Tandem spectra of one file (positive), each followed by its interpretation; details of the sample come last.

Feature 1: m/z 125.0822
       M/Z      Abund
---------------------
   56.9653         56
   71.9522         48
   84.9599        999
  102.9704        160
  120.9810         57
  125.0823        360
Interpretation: Likely inorganic or metal-containing ion. Eluted at 5.7 min.

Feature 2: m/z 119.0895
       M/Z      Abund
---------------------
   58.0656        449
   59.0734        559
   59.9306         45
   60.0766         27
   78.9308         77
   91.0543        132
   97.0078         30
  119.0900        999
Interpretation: Unassigned. Eluted at 6.2 min.

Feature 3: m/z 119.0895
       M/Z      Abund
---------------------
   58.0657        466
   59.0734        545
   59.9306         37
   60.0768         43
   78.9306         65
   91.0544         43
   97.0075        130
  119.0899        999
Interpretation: Not annotated. Eluted at 4.9 min.

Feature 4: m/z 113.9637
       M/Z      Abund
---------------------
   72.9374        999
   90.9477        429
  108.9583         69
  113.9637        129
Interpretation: Reads as iron adduct ion (FeC2H4NO+). Eluted at 5.1 min.

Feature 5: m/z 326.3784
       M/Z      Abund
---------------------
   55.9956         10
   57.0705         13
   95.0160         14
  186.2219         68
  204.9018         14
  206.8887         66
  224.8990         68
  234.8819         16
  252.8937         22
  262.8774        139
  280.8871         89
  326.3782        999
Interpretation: The ion is C22H48N+. This scan alone may not settle the call. Eluted at 7.5 min.

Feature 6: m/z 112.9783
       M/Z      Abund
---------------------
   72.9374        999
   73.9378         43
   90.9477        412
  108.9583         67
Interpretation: Likely inorganic or metal-containing ion. Eluted at 2.8 min.

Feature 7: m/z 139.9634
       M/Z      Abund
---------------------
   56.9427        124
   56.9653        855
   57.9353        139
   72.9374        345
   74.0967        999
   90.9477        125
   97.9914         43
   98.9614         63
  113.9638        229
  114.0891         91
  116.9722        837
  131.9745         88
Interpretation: Likely inorganic or metal-containing ion. Eluted at 4.8 min.

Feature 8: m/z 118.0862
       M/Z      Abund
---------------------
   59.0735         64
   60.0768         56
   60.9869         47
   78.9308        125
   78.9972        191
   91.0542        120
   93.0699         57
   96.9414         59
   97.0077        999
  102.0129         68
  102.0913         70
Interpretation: Tentative composition C5H12NO2+. Some main peaks are unassigned, so the spectrum may be mixed. Eluted at 3.8 min.

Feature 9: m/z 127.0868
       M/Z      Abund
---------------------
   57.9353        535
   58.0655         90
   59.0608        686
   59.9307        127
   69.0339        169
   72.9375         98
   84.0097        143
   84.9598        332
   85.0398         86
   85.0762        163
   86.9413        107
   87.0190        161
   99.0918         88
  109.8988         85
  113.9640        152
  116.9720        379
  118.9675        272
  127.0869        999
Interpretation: Likely formula C6H10N2O ([M+H]+, ion C6H11N2O+). Eluted at 7.9 min.

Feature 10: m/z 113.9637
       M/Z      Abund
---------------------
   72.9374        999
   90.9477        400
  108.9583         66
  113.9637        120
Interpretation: Reads as iron adduct ion (FeC2H4NO+). Eluted at 3.0 min.

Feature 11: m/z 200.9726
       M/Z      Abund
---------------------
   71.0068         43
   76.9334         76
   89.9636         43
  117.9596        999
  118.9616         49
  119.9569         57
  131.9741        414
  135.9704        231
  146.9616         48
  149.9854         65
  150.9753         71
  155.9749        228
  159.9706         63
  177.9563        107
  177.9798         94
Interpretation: Likely inorganic or metal-containing ion. Eluted at 8.1 min.

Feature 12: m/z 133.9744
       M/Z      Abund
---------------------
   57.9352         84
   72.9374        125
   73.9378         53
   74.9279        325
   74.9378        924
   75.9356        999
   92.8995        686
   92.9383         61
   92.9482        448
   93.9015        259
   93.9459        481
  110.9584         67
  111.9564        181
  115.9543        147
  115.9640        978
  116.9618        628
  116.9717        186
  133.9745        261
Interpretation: Likely inorganic or metal-containing ion. Eluted at 0.3 min.

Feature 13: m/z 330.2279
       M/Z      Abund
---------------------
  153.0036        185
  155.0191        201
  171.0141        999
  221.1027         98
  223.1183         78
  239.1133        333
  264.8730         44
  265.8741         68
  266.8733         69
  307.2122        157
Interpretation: Tentative composition C17H32NO5+. This spectrum alone may not be enough to confirm it. Some main peaks are unassigned, so the spectrum may be mixed. Eluted at 7.4 min.

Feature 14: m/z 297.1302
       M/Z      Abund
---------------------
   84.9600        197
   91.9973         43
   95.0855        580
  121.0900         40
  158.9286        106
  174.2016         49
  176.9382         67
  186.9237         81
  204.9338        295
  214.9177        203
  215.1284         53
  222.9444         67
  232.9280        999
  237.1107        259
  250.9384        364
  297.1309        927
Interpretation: Likely formula C13H22O6 ([M+Na]+, ion C13H22NaO6+). Some main peaks are unassigned, so the spectrum may be mixed. Eluted at 4.6 min.

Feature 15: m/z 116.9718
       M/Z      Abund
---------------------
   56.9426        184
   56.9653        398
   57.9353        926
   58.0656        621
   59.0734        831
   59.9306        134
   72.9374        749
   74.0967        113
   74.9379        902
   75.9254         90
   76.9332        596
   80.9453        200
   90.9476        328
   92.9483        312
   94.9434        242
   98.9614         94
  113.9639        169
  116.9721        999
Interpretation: Likely inorganic or metal-containing ion. Eluted at 0.2 min.

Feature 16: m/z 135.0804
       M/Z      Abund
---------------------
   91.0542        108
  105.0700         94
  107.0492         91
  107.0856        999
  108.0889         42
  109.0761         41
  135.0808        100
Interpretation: Likely formula C9H10O ([M+H]+, ion C9H11O+). Class: Benzene and substituted derivatives. Eluted at 5.6 min.
Chance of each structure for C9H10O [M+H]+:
  3,4-Dimethylbenzaldehyde, Cc1ccc(C=O)cc1C: 15%
  2,4-Dimethylbenzaldehyde, Cc1ccc(C=O)c(C)c1: 7%
  3,5-Dimethylbenzaldehyde, Cc1cc(C)cc(C=O)c1: 4%
  other: 74%
Peaks:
  m/z 91.0542 C7H7+
  m/z 105.0700 C8H9+
  m/z 107.0492 C7H7O+
  m/z 107.0856 C8H11+
  m/z 135.0808 precursor

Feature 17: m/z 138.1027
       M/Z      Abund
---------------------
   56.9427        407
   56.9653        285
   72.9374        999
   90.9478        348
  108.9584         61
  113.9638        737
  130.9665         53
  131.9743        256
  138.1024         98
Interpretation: Likely inorganic or metal-containing ion. Eluted at 7.6 min.

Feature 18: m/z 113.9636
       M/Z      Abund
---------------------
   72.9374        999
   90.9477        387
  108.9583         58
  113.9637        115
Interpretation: Reads as iron adduct ion (FeC2H4NO+). Eluted at 1.9 min.

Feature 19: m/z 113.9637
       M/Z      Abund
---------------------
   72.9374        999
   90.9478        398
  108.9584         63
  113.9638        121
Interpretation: Reads as iron adduct ion (FeC2H4NO+). Eluted at 1.4 min.

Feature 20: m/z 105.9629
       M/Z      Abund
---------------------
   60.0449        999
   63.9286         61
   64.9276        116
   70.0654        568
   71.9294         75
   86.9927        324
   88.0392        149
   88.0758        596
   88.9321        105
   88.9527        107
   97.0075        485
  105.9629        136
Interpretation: Unknown. Eluted at 0.2 min.

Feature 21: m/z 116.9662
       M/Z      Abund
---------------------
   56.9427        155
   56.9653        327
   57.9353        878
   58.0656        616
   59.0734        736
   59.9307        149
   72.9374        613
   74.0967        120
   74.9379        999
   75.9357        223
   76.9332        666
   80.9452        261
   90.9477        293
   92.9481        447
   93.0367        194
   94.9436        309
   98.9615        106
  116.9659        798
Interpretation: Likely inorganic or metal-containing ion. Eluted at 0.7 min.

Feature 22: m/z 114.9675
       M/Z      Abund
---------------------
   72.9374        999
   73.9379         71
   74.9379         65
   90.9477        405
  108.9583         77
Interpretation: Likely inorganic or metal-containing ion. Eluted at 4.2 min.

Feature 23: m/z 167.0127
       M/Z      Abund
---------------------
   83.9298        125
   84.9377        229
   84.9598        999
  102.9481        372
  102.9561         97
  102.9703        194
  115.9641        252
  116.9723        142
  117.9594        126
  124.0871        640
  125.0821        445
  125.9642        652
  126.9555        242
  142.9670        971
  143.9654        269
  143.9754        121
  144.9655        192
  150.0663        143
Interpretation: No confident match or formula. Eluted at 8.3 min.

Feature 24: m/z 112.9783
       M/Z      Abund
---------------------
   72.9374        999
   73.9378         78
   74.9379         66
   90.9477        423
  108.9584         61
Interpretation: Likely inorganic or metal-containing ion. Eluted at 3.5 min.

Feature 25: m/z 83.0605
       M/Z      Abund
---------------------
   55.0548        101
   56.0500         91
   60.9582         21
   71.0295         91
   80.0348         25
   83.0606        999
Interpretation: Likely formula C4H6N2 ([M+H]+, ion C4H7N2+). Eluted at 2.9 min.

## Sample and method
Acquired on: Q Exactive
Sample metadata: method: C18 reversed-phase UHPLC, Q Exactive, LC-MS/MS; material: Sigma chemical standard mixture; run type: standard
Data set: ONR - Primary - Standards
